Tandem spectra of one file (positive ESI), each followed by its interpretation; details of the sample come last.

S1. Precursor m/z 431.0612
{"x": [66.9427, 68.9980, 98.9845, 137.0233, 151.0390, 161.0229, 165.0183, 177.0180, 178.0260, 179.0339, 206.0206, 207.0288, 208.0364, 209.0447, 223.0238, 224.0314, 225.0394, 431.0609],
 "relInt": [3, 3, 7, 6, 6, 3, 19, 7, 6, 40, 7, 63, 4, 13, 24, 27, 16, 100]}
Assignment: Low-mass fragments fit 165.0183 C8H5O4+, 151.0390 C8H7O3+, 137.0233 C7H5O3+. No confident formula. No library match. Eluted at 2.6 min.

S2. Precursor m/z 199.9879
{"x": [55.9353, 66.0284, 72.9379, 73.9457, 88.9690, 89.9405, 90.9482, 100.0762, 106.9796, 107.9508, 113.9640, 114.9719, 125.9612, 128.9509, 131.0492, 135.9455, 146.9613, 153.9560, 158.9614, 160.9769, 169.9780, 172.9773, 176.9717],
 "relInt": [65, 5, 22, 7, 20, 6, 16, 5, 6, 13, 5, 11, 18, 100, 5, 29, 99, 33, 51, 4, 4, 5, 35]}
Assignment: Reads as inorganic or metal-containing ion. Estimated probability 0.80. Eluted at 2.6 min.

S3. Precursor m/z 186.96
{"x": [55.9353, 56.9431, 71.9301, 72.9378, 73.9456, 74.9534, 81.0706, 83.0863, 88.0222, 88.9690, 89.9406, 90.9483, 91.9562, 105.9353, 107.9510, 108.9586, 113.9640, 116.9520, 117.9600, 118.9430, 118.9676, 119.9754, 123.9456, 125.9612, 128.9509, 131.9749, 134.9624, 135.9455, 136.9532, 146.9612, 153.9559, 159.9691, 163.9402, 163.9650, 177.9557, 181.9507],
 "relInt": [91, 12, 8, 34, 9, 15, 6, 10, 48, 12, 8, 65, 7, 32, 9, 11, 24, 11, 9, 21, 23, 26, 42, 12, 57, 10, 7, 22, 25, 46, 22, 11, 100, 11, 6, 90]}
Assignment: Reads as inorganic or metal-containing ion. Estimated probability 0.80. Eluted at 2.6 min.

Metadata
Sample origin: Penicillium brevicompactum
Mass spectrometer: Q Exactive Plus
Study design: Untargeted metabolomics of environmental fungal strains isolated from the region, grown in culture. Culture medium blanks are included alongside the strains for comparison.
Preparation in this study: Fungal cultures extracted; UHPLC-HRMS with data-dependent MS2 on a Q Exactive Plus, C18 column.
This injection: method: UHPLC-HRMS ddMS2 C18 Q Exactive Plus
Dataset: environmental fungi dataset 01
Accession: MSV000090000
